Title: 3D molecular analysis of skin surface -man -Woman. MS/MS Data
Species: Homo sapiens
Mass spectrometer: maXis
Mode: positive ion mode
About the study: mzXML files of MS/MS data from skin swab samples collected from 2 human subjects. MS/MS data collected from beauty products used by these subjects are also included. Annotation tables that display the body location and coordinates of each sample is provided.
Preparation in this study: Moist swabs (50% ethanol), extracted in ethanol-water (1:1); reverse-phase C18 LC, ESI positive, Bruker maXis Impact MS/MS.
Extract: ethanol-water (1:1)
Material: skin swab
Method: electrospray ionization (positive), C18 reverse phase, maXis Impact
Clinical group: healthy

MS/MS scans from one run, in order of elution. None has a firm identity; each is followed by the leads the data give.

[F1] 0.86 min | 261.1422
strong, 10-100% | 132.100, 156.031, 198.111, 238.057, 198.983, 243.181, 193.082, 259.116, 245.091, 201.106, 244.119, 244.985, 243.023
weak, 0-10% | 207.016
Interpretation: Ion formula probably C11H21N2O5+. A better scan would help confirm this. Much of the strong signal is not assigned to this ion.

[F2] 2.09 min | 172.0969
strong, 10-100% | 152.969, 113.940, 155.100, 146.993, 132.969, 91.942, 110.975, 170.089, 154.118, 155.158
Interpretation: Ion formula probably C8H14NO3+. Much of the strong signal is not assigned to this ion.

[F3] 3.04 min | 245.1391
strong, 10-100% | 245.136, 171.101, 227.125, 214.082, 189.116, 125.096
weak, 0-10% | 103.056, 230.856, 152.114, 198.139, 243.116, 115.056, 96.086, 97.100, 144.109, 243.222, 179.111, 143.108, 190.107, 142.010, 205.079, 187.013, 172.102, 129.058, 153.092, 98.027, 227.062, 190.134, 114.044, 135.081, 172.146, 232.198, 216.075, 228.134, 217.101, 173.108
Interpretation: Likely the lipid MG 9:1;O2 (C12H22O6, [M+H-H2O]+).

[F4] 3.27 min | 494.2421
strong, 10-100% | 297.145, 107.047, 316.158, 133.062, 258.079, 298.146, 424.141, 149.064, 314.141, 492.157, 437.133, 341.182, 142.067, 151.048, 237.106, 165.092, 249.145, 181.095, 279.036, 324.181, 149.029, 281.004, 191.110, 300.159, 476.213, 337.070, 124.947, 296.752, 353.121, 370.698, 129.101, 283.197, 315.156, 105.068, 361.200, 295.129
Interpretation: Ion formula probably C25H36NO9+. Much of the strong signal is not assigned to this ion.

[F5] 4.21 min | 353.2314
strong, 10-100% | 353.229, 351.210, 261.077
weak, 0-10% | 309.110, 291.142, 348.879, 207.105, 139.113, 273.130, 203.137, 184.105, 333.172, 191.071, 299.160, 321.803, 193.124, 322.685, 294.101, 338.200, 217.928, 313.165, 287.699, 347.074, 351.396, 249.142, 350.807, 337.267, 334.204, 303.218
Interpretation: Ion formula probably C20H33O5+. A better scan would help confirm this.

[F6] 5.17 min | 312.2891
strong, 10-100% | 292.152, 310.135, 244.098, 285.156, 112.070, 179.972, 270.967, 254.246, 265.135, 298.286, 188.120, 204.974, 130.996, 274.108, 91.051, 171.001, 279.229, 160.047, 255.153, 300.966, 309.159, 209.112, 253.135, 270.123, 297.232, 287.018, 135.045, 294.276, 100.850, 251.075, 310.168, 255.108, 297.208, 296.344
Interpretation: Ion formula probably C19H38NO2+. Another ion of the same compound would help confirm this. Much of the strong signal is not assigned to this ion.

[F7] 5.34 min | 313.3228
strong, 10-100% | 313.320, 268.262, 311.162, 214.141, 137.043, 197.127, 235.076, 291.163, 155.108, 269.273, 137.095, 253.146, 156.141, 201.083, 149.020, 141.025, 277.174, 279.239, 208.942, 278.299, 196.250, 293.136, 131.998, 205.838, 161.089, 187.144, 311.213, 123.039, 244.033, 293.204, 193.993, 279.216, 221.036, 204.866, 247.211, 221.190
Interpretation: Ion formula probably C19H41N2O+. A better scan would help confirm this. Much of the strong signal is not assigned to this ion.

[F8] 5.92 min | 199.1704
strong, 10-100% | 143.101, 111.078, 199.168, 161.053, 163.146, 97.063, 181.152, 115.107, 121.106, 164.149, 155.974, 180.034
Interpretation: The ion is C12H23O2+. A better scan would help confirm this. Much of the strong signal is not assigned to this ion.

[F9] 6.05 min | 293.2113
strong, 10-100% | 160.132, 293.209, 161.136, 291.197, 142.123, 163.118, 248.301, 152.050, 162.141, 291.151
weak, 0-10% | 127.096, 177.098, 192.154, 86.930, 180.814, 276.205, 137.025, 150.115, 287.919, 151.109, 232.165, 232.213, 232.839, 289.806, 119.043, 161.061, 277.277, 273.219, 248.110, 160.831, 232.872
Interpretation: Ion formula probably C18H29O3+. A better scan would help confirm this. Much of the strong signal is not assigned to this ion.

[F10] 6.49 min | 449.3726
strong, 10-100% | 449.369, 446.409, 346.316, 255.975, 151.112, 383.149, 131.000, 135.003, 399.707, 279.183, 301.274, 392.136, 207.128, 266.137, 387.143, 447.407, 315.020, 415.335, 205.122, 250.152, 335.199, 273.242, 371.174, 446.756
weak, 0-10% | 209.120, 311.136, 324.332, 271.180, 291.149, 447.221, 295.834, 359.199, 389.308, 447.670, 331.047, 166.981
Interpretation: The ion is C25H50N2NaO3+. Another ion of the same compound would help confirm this.

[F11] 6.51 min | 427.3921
strong, 10-100% | 324.325 [C21H42NO+], 427.387 [C25H51N2O3+ precursor], 325.328
weak, 0-10% | 309.276 [C20H37O2+], 310.279, 95.083, 326.334, 425.282, 425.383, 229.031
Interpretation: Tentatively carboxymethyl-dimethyl-[3-(octadecanoylamino)propyl]azanium, CCCCCCCCCCCCCCCCCC(=O)NCCC[N+](C)(C)CC(=O)[O-] or a related isomer (C25H50N2O3, [M+H]+).
Structure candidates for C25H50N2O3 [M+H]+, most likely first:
- carboxymethyl-dimethyl-[3-(octadecanoylamino)propyl]azanium, CCCCCCCCCCCCCCCCCC(=O)NCCC[N+](C)(C)CC(=O)[O-], p=0.66
- CC(C)CCCCCCCCCCCCCCC(=O)NCCC[N+](C)(C)CC(=O)[O-], p=0.06
- none of these, p=0.28

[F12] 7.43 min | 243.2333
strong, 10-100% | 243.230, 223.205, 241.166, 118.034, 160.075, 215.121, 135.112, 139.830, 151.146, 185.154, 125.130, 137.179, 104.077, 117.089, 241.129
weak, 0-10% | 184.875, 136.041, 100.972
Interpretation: Ion formula probably C15H31O2+. A better scan would help confirm this. Much of the strong signal is not assigned to this ion.
